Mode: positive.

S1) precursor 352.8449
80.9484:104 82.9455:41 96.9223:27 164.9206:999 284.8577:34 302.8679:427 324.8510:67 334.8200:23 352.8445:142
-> Reads as inorganic or metal-containing ion. Confidence 0.80. RT = 0.8 min

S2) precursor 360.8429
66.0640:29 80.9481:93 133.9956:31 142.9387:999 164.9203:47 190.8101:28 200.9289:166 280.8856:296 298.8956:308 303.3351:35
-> Reads as inorganic or metal-containing ion. Confidence 0.80. RT = 0.8 min

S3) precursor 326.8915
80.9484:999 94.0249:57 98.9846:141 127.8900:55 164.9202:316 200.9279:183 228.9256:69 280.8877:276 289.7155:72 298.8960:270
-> Reads as inorganic or metal-containing ion. Confidence 0.80. RT = 0.8 min

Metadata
Source given for the study: environmental samples
Mass spectrometer: Q Exactive
Preparation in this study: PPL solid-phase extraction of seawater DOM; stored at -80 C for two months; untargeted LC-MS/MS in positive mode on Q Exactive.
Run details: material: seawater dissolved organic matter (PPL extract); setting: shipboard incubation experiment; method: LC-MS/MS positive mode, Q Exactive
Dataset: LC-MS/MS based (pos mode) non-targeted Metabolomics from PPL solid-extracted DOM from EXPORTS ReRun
Keywords: dom, EXPORTS, Marine Metabolomics
MassIVE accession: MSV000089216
